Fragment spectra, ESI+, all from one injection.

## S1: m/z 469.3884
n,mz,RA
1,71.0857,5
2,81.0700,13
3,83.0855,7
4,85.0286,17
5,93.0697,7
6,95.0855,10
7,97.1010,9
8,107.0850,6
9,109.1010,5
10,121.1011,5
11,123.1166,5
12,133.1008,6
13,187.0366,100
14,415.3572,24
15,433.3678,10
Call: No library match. Formula: undetermined. Losses from the precursor: 3 H2O to 415.3572. Fragments with one fitting formula: 133.1008 C10H13+, 123.1166 C9H15+, 109.1010 C8H13+, 107.0850 C8H11+, 97.1010 C7H13+, 95.0855 C7H11+, 93.0697 C7H9+, 85.0286 C4H5O2+, 83.0855 C6H11+, 81.0700 C6H9+. Retention time: 9.7 min.

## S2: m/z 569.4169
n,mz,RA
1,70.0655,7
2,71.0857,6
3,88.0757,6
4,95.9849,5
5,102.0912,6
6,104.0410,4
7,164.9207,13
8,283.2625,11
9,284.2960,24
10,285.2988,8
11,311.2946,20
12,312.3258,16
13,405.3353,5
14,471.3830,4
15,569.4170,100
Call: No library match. Tentative formulas, best first: C31H57N2O7+, score 0.48. Fragments with one fitting formula: 102.0912 C5H12NO+, 88.0757 C4H10NO+, 71.0857 C5H11+, 70.0655 C4H8N+. Retention time: 11.1 min.

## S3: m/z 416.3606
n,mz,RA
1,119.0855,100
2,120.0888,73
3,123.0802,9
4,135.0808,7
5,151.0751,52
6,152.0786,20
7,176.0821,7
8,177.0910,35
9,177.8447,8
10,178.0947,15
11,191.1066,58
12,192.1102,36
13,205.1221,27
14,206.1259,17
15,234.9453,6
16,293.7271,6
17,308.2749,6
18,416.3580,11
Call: The ion is C28H47O2+. The selected precursor is its M+1 isotope peak. Retention time: 10.6 min.

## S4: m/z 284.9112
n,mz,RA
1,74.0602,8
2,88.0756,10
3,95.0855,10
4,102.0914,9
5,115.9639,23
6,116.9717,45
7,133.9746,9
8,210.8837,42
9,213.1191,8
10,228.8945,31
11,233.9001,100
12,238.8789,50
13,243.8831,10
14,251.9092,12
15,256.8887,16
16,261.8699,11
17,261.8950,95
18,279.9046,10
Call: Likely inorganic or metal-containing ion. Retention time: 10.5 min.

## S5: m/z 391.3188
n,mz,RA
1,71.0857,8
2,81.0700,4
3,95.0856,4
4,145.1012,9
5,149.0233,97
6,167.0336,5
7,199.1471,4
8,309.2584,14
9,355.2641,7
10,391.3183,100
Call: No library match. Tentative formulas, best first: C23H44NaO3+, score 0.12. Fragments with one fitting formula: 145.1012 C11H13+, 71.0857 C5H11+. Retention time: 9.8 min.

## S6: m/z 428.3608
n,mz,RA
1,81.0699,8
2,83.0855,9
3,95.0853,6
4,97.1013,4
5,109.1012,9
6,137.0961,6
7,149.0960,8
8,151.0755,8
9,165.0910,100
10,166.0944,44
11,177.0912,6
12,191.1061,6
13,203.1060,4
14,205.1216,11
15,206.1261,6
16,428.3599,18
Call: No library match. Formula: undetermined. Fragments with one fitting formula: 149.0960 C10H13O+, 137.0961 C9H13O+, 109.1012 C8H13+, 95.0853 C7H11+, 83.0855 C6H11+, 81.0699 C6H9+. Retention time: 9.7 min.

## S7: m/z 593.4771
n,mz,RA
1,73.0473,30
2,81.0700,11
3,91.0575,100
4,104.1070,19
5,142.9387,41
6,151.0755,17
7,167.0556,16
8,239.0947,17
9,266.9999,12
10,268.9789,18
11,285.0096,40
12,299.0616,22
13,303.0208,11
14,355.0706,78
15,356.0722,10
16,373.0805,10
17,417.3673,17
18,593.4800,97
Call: Likely siloxane background ion. Retention time: 11.2 min.

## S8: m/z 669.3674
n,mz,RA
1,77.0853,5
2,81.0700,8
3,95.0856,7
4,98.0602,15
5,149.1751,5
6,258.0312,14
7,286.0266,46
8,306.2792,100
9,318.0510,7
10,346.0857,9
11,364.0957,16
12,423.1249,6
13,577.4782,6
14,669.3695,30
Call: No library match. Formula: undetermined. Fragments with one fitting formula: 98.0602 C5H8NO+, 95.0856 C7H11+, 81.0700 C6H9+. Retention time: 10.9 min.

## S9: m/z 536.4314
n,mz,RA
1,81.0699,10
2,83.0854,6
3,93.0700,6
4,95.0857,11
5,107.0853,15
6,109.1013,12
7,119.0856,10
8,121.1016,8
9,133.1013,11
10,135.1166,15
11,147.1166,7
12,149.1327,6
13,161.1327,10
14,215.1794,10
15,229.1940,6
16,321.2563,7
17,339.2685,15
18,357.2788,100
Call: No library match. Formula: undetermined. Fragments with one fitting formula: 161.1327 C12H17+, 149.1327 C11H17+, 147.1166 C11H15+, 135.1166 C10H15+, 133.1013 C10H13+, 121.1016 C9H13+, 119.0856 C9H11+, 109.1013 C8H13+, 107.0853 C8H11+, 95.0857 C7H11+, 93.0700 C7H9+, 83.0854 C6H11+, 81.0699 C6H9+. Retention time: 10.4 min.

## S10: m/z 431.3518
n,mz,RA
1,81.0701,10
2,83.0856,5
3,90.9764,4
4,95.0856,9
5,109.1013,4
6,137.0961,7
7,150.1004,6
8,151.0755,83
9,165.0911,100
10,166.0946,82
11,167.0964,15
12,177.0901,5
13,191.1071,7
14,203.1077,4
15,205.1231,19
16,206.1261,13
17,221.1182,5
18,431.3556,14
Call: Tentative composition C28H47O3+. Retention time: 11.0 min.
Assigned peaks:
81.0701 C6H9+
83.0856 C6H11+
95.0856 C7H11+
109.1013 C8H13+
137.0961 C9H13O+
151.0755 C9H11O2+
165.0911 C10H13O2+
191.1071 C12H15O2+
203.1077 C13H15O2+
205.1231 C13H17O2+
221.1182 C13H17O3+
431.3556 C28H47O3+ precursor

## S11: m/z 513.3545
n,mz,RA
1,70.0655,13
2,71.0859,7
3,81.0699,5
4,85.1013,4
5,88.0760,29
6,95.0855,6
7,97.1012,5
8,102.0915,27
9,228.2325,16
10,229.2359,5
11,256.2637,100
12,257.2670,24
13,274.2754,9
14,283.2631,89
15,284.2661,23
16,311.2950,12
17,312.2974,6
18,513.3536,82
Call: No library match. Tentative formulas, best first: C27H49N2O7+, score 0.32. Fragments with one fitting formula: 102.0915 C5H12NO+, 95.0855 C7H11+, 88.0760 C4H10NO+, 71.0859 C5H11+, 70.0655 C4H8N+. Retention time: 9.7 min.

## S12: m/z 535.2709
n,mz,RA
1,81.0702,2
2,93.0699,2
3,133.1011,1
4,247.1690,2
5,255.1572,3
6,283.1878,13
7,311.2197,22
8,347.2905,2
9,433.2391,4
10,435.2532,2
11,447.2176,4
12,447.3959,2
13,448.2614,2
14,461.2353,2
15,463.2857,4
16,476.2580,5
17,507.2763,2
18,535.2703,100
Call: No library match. Tentative formulas, best first: C27H44NaO7S+, score 0.19. Losses from the precursor: CO to 507.2763. Fragments with one fitting formula: 133.1011 C10H13+, 93.0699 C7H9+, 81.0702 C6H9+. Retention time: 9.9 min.

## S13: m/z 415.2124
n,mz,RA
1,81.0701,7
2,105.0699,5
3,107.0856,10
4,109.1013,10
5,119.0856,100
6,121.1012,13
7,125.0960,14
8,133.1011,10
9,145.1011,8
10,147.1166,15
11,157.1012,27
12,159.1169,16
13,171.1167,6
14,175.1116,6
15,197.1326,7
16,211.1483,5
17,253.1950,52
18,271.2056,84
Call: Tentative composition C24H31O6+. Retention time: 9.7 min.
Assigned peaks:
81.0701 C6H9+
105.0699 C8H9+
107.0856 C8H11+
109.1013 C8H13+
119.0856 C9H11+
121.1012 C9H13+
125.0960 C8H13O+
133.1011 C10H13+
145.1011 C11H13+
147.1166 C11H15+
157.1012 C12H13+
159.1169 C12H15+
171.1167 C13H15+
175.1116 C12H15O+
197.1326 C15H17+
211.1483 C16H19+
253.1950 C19H25+
271.2056 C19H27O+

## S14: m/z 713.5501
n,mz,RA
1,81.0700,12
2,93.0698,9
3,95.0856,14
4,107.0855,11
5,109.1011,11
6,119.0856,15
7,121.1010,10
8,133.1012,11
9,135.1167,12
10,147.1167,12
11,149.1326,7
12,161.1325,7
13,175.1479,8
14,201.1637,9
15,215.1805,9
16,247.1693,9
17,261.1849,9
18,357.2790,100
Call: Possibly a dimer of the ion at 357.2790. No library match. Tentative formulas, best first: C48H73O4+, score 0.57. Top candidate: [M+H]+ of C48H72O4. Under C48H73O4+: main product ions: 357.2790 C24H37O2+, 261.1849 C17H25O2+, 247.1693 C16H23O2+, 201.1637 C15H21+, 175.1479 C13H19+, 161.1325 C12H17+, 149.1326 C11H17+, 147.1167 C11H15+, 135.1167 C10H15+, 133.1012 C10H13+, 121.1010 C9H13+, 119.0856 C9H11+, 109.1011 C8H13+, 107.0855 C8H11+, 95.0856 C7H11+, 93.0698 C7H9+, 81.0700 C6H9+. Retention time: 10.4 min.

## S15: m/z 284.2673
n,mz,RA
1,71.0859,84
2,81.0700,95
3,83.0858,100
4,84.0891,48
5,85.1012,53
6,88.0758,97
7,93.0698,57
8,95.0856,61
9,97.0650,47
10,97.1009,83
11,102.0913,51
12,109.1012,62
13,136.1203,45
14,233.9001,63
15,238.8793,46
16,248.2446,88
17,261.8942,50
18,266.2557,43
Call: Tentative composition C18H35O2+. The selected precursor is its M+1 isotope peak. Retention time: 10.1 min.

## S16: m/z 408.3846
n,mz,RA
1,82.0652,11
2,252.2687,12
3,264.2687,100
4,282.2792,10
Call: Ion C26H50NO2+, likely [M+H-H2O]+ of C26H51NO3; structure open. Class: Sphingolipids. Retention time: 10.3 min.
Assigned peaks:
82.0652 C5H8N+
252.2687 C17H34N+
264.2687 C18H34N+
282.2792 C18H36NO+

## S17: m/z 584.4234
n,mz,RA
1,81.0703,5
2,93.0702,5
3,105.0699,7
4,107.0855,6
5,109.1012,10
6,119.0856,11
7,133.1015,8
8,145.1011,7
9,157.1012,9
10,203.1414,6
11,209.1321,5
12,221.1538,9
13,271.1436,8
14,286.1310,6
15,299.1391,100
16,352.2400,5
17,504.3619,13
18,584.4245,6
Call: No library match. Formula: undetermined. Fragments with one fitting formula: 157.1012 C12H13+, 145.1011 C11H13+, 133.1015 C10H13+, 119.0856 C9H11+, 109.1012 C8H13+, 107.0855 C8H11+, 105.0699 C8H9+, 93.0702 C7H9+, 81.0703 C6H9+. Retention time: 11.1 min.

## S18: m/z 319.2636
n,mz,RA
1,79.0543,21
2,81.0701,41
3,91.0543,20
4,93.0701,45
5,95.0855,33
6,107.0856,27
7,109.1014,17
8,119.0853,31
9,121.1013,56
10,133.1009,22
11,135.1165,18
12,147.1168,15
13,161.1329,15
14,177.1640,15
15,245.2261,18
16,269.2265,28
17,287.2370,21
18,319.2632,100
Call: Tentatively the lipid FA 20:3;O methyl ester (C21H36O3, [M+H-H2O]+). Retention time: 10.9 min.
Assigned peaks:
79.0543 C6H7+
81.0701 C6H9+
91.0543 C7H7+
93.0701 C7H9+
95.0855 C7H11+
107.0856 C8H11+
109.1014 C8H13+
119.0853 C9H11+
121.1013 C9H13+
133.1009 C10H13+
135.1165 C10H15+
147.1168 C11H15+
161.1329 C12H17+
177.1640 C13H21+
245.2261 C18H29+ loss of C3H6O2
269.2265 C20H29+ loss of CH6O2
287.2370 C20H31O+ loss of CH4O
319.2632 C21H35O2+ precursor

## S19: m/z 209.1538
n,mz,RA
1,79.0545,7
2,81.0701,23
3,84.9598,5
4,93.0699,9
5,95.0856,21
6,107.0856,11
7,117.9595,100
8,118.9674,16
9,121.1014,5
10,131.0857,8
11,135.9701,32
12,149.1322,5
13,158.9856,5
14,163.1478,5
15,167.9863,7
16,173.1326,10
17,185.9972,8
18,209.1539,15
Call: The ion is C13H21O2+. Much of the strong signal is not assigned to this ion. Retention time: 9.9 min.

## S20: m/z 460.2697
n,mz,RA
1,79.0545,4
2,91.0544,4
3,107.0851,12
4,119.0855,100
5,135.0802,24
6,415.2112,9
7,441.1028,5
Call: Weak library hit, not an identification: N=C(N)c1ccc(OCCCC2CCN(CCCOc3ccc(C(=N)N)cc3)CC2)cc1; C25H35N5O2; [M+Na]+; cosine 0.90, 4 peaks. Tentative formulas, best first: C26H38NO6+, score 0.79. Under C26H38NO6+: fragment formulas: 415.2112 C24H31O6+, 135.0802 C9H11O+, 119.0855 C9H11+, 107.0851 C8H11+, 91.0544 C7H7+, 79.0545 C6H7+. Retention time: 10.6 min.

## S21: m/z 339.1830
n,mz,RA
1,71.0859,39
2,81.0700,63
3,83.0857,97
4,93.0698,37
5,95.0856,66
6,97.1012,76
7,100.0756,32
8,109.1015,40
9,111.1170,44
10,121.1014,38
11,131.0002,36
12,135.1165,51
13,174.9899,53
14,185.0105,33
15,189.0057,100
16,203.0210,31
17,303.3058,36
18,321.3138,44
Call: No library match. Formula: undetermined. Fragments with one fitting formula: 135.1165 C10H15+, 121.1014 C9H13+, 111.1170 C8H15+, 109.1015 C8H13+, 100.0756 C5H10NO+, 97.1012 C7H13+, 95.0856 C7H11+, 93.0698 C7H9+, 83.0857 C6H11+, 81.0700 C6H9+, 71.0859 C5H11+. Retention time: 10.0 min.

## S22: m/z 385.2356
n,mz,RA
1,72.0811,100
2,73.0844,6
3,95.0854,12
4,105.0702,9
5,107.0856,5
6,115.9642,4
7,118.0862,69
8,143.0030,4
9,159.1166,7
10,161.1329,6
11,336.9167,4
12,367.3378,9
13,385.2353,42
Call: Tentative composition C22H34NaO4+. The call may need more than this one scan. Much of the strong signal is not assigned to this ion. Retention time: 10.5 min.

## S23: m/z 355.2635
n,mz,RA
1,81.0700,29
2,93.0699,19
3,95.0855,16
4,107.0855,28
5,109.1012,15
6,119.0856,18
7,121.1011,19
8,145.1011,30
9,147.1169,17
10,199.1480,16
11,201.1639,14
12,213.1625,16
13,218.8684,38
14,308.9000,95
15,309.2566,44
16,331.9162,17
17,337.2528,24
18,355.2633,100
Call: Ion C24H35O2+, likely [M+H-2H2O]+ of C24H38O4; structure open. Retention time: 10.4 min.
Assigned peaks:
81.0700 C6H9+
93.0699 C7H9+
95.0855 C7H11+
107.0855 C8H11+
109.1012 C8H13+
119.0856 C9H11+
121.1011 C9H13+
145.1011 C11H13+
147.1169 C11H15+
199.1480 C15H19+
201.1639 C15H21+
309.2566 C23H33+ loss of CH2O2
337.2528 C24H33O+ loss of H2O
355.2633 C24H35O2+ precursor

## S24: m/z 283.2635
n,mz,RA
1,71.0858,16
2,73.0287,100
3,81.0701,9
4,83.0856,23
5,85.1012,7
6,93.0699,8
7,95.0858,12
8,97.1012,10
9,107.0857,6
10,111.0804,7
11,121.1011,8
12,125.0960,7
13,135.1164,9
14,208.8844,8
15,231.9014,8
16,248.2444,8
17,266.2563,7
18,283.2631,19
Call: Probably FA 18:1, C18H34O2, as [M+H]+. Retention time: 10.8 min.
Assigned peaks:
71.0858 C5H11+
73.0287 C3H5O2+
81.0701 C6H9+
83.0856 C6H11+
85.1012 C6H13+
93.0699 C7H9+
95.0858 C7H11+
97.1012 C7H13+
107.0857 C8H11+
111.0804 C7H11O+
121.1011 C9H13+
125.0960 C8H13O+
135.1164 C10H15+
283.2631 C18H35O2+ precursor

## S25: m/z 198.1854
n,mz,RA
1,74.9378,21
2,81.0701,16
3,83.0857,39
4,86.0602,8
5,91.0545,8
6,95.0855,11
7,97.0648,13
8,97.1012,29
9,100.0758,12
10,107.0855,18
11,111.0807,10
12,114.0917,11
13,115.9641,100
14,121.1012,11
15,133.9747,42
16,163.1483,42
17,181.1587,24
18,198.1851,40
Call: The ion is C12H24NO+. May be an in-source fragment. Retention time: 9.6 min.
Assigned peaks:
81.0701 C6H9+
83.0857 C6H11+
86.0602 C4H8NO+
91.0545 C7H7+
95.0855 C7H11+
97.0648 C6H9O+
97.1012 C7H13+
100.0758 C5H10NO+ loss of C7H14
107.0855 C8H11+ loss of C4H13NO
111.0807 C7H11O+ loss of C5H13N
114.0917 C6H12NO+ loss of C6H12
121.1012 C9H13+ loss of C3H11NO
163.1483 C12H19+ loss of H2O + NH3
181.1587 C12H21O+ loss of NH3
198.1851 C12H24NO+ precursor

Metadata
The study covers: Homo sapiens, Solanum lycopersicum
MS platform: Q Exactive
Preparation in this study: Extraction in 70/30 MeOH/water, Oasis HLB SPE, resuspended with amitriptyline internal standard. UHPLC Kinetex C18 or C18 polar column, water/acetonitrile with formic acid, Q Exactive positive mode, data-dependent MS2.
Extract: 70/30 methanol/water, SPE
Material: mixture of extracts
Method: C18-RTshift chromatography, positive mode, Q Exactive
Group: mixture percent fecal 1_fecal 2_tomato_serum: 0_25_0_75
Dataset: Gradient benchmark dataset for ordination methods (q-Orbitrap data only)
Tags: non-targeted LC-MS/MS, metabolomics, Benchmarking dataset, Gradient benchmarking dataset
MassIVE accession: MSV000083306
